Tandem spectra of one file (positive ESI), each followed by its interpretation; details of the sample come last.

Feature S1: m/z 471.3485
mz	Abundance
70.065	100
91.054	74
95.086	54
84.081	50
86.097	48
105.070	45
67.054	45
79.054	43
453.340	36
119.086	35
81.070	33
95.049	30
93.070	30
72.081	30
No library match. No confident formula. Fragments with one fitting formula: 119.086 C9H11+, 105.070 C8H9+, 95.086 C7H11+, 95.049 C6H7O+, 93.070 C7H9+, 91.054 C7H7+, 86.097 C5H12N+, 84.081 C5H10N+, 81.070 C6H9+, 79.054 C6H7+, 72.081 C4H10N+, 70.065 C4H8N+, 67.054 C5H7+. tR 322 s. Collision energy 53.

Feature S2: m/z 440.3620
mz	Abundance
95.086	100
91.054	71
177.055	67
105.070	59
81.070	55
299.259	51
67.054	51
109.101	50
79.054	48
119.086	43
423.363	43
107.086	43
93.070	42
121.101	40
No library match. No confident formula. Fragments with one fitting formula: 121.101 C9H13+, 119.086 C9H11+, 109.101 C8H13+, 107.086 C8H11+, 105.070 C8H9+, 95.086 C7H11+, 93.070 C7H9+, 91.054 C7H7+, 81.070 C6H9+, 79.054 C6H7+, 67.054 C5H7+. The spectrum may be mixed. tR 322 s. Collision energy 53.

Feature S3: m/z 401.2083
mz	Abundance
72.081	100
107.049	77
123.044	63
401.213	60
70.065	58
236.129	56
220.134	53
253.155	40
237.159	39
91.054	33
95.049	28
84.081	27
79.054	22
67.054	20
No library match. Formula candidates: C22H29N2O5+ 0.42. Fragments with one fitting formula: 123.044 C7H7O2+, 107.049 C7H7O+, 95.049 C6H7O+, 91.054 C7H7+, 84.081 C5H10N+, 79.054 C6H7+, 72.081 C4H10N+, 70.065 C4H8N+, 67.054 C5H7+. tR 322 s. Collision energy 53.

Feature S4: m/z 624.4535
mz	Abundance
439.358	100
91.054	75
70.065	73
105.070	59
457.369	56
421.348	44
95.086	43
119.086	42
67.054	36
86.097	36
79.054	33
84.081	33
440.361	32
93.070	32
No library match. Formula candidates: C41H58N3O2+ 0.12. Fragments with one fitting formula: 119.086 C9H11+, 105.070 C8H9+, 95.086 C7H11+, 93.070 C7H9+, 91.054 C7H7+, 86.097 C5H12N+, 84.081 C5H10N+, 79.054 C6H7+, 70.065 C4H8N+, 67.054 C5H7+. tR 323 s. Collision energy 53.

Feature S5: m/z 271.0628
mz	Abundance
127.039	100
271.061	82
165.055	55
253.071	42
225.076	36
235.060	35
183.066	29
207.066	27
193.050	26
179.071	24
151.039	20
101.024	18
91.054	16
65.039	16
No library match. No confident formula. Fragments with one fitting formula: 127.039 C6H7O3+, 101.024 C4H5O3+, 91.054 C7H7+, 65.039 C5H5+. The spectrum may be mixed. tR 324 s. Collision energy 53.

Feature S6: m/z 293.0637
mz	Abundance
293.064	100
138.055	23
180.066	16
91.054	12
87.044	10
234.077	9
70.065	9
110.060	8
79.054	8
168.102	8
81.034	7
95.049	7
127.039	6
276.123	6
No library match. No confident formula. Fragments with one fitting formula: 138.055 C7H8NO2+, 127.039 C6H7O3+, 110.060 C6H8NO+, 95.049 C6H7O+, 91.054 C7H7+, 87.044 C4H7O2+, 81.034 C5H5O+, 79.054 C6H7+, 70.065 C4H8N+. tR 325 s. Collision energy 53.

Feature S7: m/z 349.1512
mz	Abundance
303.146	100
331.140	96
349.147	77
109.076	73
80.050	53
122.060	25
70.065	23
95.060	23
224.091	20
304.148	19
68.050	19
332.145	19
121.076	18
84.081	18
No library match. Formula candidates: C16H21N4O5+ 0.88. The first would be C16H20N4O5 as [M+H]+. If C16H21N4O5+: peaks explained: 331.140 C16H19N4O4+, 303.146 C15H19N4O3+, 122.060 C7H8NO+, 121.076 C7H9N2+, 109.076 C6H9N2+, 95.060 C5H7N2+, 84.081 C5H10N+, 80.050 C5H6N+, 70.065 C4H8N+, 68.050 C4H6N+. Neutral losses: H2O to 331.140, CH2O2 to 303.146. tR 325 s. Collision energy 53.

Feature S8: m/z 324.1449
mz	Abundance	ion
70.065	100	C4H8N+
116.071	50	C5H10NO2+
127.039	42	C6H7O3+
324.146	36	C16H22NO6+ (precursor)
84.081	27	C5H10N+
181.050	26	C9H9O4+
181.098	25
160.076	24	C10H10NO+
84.045	22	C4H6NO+
144.081	21	C10H10N+
91.054	20	C7H7+
209.093	19
81.034	17	C5H5O+
67.054	15	C5H7+
Best ion formula, uncertain: C16H22NO6+. Another ion of the same compound would help confirm this. The spectrum may be mixed. tR 325 s. Collision energy 53.

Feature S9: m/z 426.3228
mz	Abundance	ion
355.264	100	C24H35O2+ loss of H9NO3
373.274	55	C24H37O3+ loss of 2 H2O + NH3
70.065	43
91.054	31	C7H7+
356.267	29
105.070	19	C8H9+
79.054	19	C6H7+
67.054	17	C5H7+
374.277	16
213.124	15
81.070	15	C6H9+
389.171	14
84.081	13
119.086	11	C9H11+
Best ion formula, uncertain: C24H44NO5+. tR 326 s. Collision energy 53.

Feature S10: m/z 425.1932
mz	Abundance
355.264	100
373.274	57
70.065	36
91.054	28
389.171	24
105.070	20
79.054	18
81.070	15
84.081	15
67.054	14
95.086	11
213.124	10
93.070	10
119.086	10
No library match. No confident formula. Neutral losses: 2 H2O to 389.171. Fragments with one fitting formula: 119.086 C9H11+, 105.070 C8H9+, 95.086 C7H11+, 93.070 C7H9+, 91.054 C7H7+, 84.081 C5H10N+, 81.070 C6H9+, 79.054 C6H7+, 70.065 C4H8N+, 67.054 C5H7+. tR 326 s. Collision energy 53.

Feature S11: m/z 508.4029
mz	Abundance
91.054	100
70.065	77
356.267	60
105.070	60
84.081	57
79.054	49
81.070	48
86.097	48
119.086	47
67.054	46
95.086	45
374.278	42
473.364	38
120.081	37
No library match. No confident formula. Fragments with one fitting formula: 120.081 C8H10N+, 119.086 C9H11+, 105.070 C8H9+, 95.086 C7H11+, 91.054 C7H7+, 86.097 C5H12N+, 84.081 C5H10N+, 81.070 C6H9+, 79.054 C6H7+, 70.065 C4H8N+, 67.054 C5H7+. tR 326 s. Collision energy 53.

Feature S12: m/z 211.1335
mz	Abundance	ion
133.101	100	C10H13+ loss of C2H6O3
151.112	60	C10H15O+ loss of C2H4O2
211.133	39	C12H19O3+ (precursor)
91.054	37	C7H7+
193.123	36	C12H17O2+ loss of H2O
96.045	29
58.065	27
67.054	26	C5H7+
105.070	26	C8H9+
81.070	26	C6H9+
90.091	25
79.054	25	C6H7+
147.117	24	C11H15+ loss of CH2O2 + H2O
155.071	20	C8H11O3+ loss of C4H8
Likely formula C12H18O3 ([M+H]+, ion C12H19O3+). tR 328 s. Collision energy 53.
Candidates for C12H18O3 [M+H]+, with the chance of each: Jasmonic acid, CCC=CCC1C(=O)CCC1CC(=O)O, p=0.48 | 2-[4-oxo-2-[(E)-pent-1-enyl]cyclopentyl]acetic acid, CCCC=CC1CC(=O)CC1CC(=O)O, p=0.08 | other, p=0.44

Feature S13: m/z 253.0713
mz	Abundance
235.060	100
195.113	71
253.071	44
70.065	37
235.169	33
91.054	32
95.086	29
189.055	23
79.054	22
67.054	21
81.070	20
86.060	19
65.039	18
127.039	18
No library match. No confident formula. Neutral losses: H2O to 235.060. Fragments with one fitting formula: 127.039 C6H7O3+, 95.086 C7H11+, 91.054 C7H7+, 86.060 C4H8NO+, 81.070 C6H9+, 79.054 C6H7+, 70.065 C4H8N+, 67.054 C5H7+, 65.039 C5H5+. The spectrum may be mixed. tR 329 s. Collision energy 53.

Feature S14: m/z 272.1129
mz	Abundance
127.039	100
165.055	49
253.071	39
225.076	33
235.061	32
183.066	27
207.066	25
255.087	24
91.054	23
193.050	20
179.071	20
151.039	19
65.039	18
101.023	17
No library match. Formula candidates: C12H18NO6+ 0.88. If C12H18NO6+: main product ions: 255.087 C12H15O6+, 225.076 C11H13O5+, 207.066 C11H11O4+, 193.050 C10H9O4+, 183.066 C9H11O4+, 179.071 C10H11O3+, 165.055 C9H9O3+, 151.039 C8H7O3+, 127.039 C6H7O3+, 101.023 C4H5O3+, 91.054 C7H7+, 65.039 C5H5+. The spectrum may be mixed. tR 329 s. Collision energy 53.

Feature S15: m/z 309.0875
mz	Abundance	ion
263.082	100	C16H11N2O2+ loss of CH2O2
309.087	97	C17H13N2O4+ (precursor)
144.081	28
184.097	25
281.092	24	C16H13N2O3+ loss of CO
205.076	24	C14H9N2+
70.065	24
84.081	21
264.085	18
81.070	18
91.054	17	C7H7+
206.084	16	C14H10N2+•
79.054	16	C6H7+
127.039	16	C6H7O3+
Likely formula C17H12N2O4 ([M+H]+, ion C17H13N2O4+). The spectrum may be mixed. tR 329 s. Collision energy 53.
Candidates for C17H12N2O4 [M+H]+, with the chance of each: Flazin, O=C(O)c1cc2c([nH]c3ccccc32)c(-c2ccc(CO)o2)n1, p=0.17 | other, p=0.83

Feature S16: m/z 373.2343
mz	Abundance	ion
210.149	100	C12H20NO2+
67.054	75	C5H7+
81.070	71	C6H9+
70.065	58	C4H8N+
355.223	55	C18H31N2O5+ loss of H2O
86.097	49	C5H12N+
337.213	48	C18H29N2O4+ loss of 2 H2O
95.086	47	C7H11+
91.054	47	C7H7+
79.054	46	C6H7+
182.155	45	C11H20NO+
219.175	44	C15H23O+
263.237	38
100.112	35	C6H14N+
Best ion formula, uncertain: C18H33N2O6+. The call may need more than this one scan. The spectrum may be mixed. tR 329 s. Collision energy 53.
Candidates for C18H32N2O6 [M+H]+, with the chance of each: O=C(O)CCCCC(=O)NCCCCCCNC(=O)CCCCC(=O)O, p=0.23 | other, p=0.77

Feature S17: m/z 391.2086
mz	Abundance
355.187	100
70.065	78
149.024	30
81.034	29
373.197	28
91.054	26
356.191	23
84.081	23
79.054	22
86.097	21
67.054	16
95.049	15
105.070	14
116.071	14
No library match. No confident formula. Neutral losses: H2O to 373.197, 2 H2O to 355.187. Fragments with one fitting formula: 116.071 C5H10NO2+, 105.070 C8H9+, 95.049 C6H7O+, 91.054 C7H7+, 86.097 C5H12N+, 84.081 C5H10N+, 81.034 C5H5O+, 79.054 C6H7+, 70.065 C4H8N+, 67.054 C5H7+. tR 329 s. Collision energy 53.

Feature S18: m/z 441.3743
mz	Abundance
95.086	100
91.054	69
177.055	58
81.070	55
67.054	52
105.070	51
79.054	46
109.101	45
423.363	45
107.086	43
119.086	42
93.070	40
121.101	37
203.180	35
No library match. No confident formula. Neutral losses: H2O to 423.363. Fragments with one fitting formula: 121.101 C9H13+, 119.086 C9H11+, 109.101 C8H13+, 107.086 C8H11+, 105.070 C8H9+, 95.086 C7H11+, 93.070 C7H9+, 91.054 C7H7+, 81.070 C6H9+, 79.054 C6H7+, 67.054 C5H7+. tR 330 s. Collision energy 53.

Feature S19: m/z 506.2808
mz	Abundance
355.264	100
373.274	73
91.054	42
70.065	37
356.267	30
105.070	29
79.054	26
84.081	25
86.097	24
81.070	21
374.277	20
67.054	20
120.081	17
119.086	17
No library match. No confident formula. Fragments with one fitting formula: 120.081 C8H10N+, 119.086 C9H11+, 105.070 C8H9+, 91.054 C7H7+, 86.097 C5H12N+, 84.081 C5H10N+, 81.070 C6H9+, 79.054 C6H7+, 70.065 C4H8N+, 67.054 C5H7+. tR 330 s. Collision energy 53.

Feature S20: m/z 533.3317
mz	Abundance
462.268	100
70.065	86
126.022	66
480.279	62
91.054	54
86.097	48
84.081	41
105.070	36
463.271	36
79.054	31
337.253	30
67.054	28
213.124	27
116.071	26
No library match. No confident formula. Fragments with one fitting formula: 116.071 C5H10NO2+, 105.070 C8H9+, 91.054 C7H7+, 86.097 C5H12N+, 84.081 C5H10N+, 79.054 C6H7+, 70.065 C4H8N+, 67.054 C5H7+. tR 331 s. Collision energy 53.

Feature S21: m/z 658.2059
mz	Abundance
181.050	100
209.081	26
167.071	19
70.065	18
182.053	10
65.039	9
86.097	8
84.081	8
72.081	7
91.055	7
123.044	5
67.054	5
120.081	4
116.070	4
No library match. No confident formula. Fragments with one fitting formula: 167.071 C9H11O3+, 123.044 C7H7O2+, 91.055 C7H7+, 86.097 C5H12N+, 84.081 C5H10N+, 72.081 C4H10N+, 70.065 C4H8N+, 65.039 C5H5+. tR 331 s. Collision energy 53.

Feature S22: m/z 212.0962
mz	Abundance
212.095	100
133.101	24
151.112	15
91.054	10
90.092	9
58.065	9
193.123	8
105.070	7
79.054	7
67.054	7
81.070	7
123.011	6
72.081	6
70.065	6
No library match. No confident formula. Fragments with one fitting formula: 151.112 C10H15O+, 133.101 C10H13+, 105.070 C8H9+, 91.054 C7H7+, 90.092 C4H12NO+, 81.070 C6H9+, 79.054 C6H7+, 72.081 C4H10N+, 70.065 C4H8N+, 67.054 C5H7+, 58.065 C3H8N+. tR 333 s. Collision energy 53.

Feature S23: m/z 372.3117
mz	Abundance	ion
210.150	100
70.065	72
67.054	68	C5H7+
355.223	68
81.070	60	C6H9+
337.213	53
182.155	50	C11H20NO+
263.237	41	C18H31O+
95.086	40	C7H11+
100.112	37
79.054	36	C6H7+
91.054	33	C7H7+
228.160	32	C12H22NO3+
245.227	31	C18H29+
Composition C21H42NO4+; not identified further. tR 333 s. Collision energy 53.

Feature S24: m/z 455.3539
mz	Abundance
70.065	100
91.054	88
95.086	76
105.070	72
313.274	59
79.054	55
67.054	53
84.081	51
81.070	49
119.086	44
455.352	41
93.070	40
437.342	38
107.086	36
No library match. No confident formula. Neutral losses: H2O to 437.342. Fragments with one fitting formula: 119.086 C9H11+, 107.086 C8H11+, 105.070 C8H9+, 95.086 C7H11+, 93.070 C7H9+, 91.054 C7H7+, 84.081 C5H10N+, 81.070 C6H9+, 79.054 C6H7+, 70.065 C4H8N+, 67.054 C5H7+. tR 334 s. Collision energy 53.

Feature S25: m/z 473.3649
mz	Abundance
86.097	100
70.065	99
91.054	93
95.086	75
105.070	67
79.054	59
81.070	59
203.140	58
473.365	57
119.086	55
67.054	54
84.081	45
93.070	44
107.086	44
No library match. Formula candidates: C31H45N4+ 0.09. Fragments with one fitting formula: 119.086 C9H11+, 107.086 C8H11+, 105.070 C8H9+, 95.086 C7H11+, 93.070 C7H9+, 91.054 C7H7+, 86.097 C5H12N+, 84.081 C5H10N+, 81.070 C6H9+, 79.054 C6H7+, 70.065 C4H8N+, 67.054 C5H7+. tR 334 s. Collision energy 53.

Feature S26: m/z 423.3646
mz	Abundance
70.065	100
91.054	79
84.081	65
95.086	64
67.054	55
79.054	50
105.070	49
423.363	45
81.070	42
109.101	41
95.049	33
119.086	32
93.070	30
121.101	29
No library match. No confident formula. Fragments with one fitting formula: 121.101 C9H13+, 119.086 C9H11+, 109.101 C8H13+, 105.070 C8H9+, 95.086 C7H11+, 95.049 C6H7O+, 93.070 C7H9+, 91.054 C7H7+, 84.081 C5H10N+, 81.070 C6H9+, 79.054 C6H7+, 70.065 C4H8N+, 67.054 C5H7+. The spectrum may be mixed. tR 334 s. Collision energy 53.

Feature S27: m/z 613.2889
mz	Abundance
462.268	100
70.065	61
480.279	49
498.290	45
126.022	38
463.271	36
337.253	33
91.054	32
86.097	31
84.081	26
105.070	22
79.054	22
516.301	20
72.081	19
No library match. Formula candidates: C32H45N4O4S2+ 0.17. Fragments with one fitting formula: 105.070 C8H9+, 91.054 C7H7+, 86.097 C5H12N+, 84.081 C5H10N+, 79.054 C6H7+, 72.081 C4H10N+, 70.065 C4H8N+. tR 335 s. Collision energy 53.

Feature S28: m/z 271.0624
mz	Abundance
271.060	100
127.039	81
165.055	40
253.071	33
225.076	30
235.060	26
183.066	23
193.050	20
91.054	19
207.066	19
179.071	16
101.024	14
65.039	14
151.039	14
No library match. No confident formula. Fragments with one fitting formula: 127.039 C6H7O3+, 101.024 C4H5O3+, 91.054 C7H7+, 65.039 C5H5+. The spectrum may be mixed. tR 337 s. Collision energy 53.

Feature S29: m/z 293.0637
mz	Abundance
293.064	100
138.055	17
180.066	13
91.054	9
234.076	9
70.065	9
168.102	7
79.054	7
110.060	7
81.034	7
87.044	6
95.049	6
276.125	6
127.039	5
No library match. No confident formula. Fragments with one fitting formula: 138.055 C7H8NO2+, 127.039 C6H7O3+, 110.060 C6H8NO+, 95.049 C6H7O+, 91.054 C7H7+, 87.044 C4H7O2+, 81.034 C5H5O+, 79.054 C6H7+, 70.065 C4H8N+. tR 337 s. Collision energy 53.

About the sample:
Study organism: Mus musculus
Mass spectrometer: Thermo Q Exactive Orbitrap
Study design: Germ-free NOD mice were colonized with stool microbiota from human trial participants who did or did not respond to short-chain fatty acid biotherapy. Stool metabolomes of the pups were compared between mice receiving responder and non-responder microbiota.
Preparation in this study: Stool homogenized in 50% acetonitrile, extracted with cold methanol containing labelled internal standards; 10 uL injected on HILIC (ZIC-pHILIC) LC-MS, Q Exactive Orbitrap, full scan with polarity switching, 85-1275 m/z; IDEOM processing.
Sample: material: Feces; chromatography: HILIC; Merck SeQuant ZIC-pHILIC (150 x 2.1mm,5um)
Data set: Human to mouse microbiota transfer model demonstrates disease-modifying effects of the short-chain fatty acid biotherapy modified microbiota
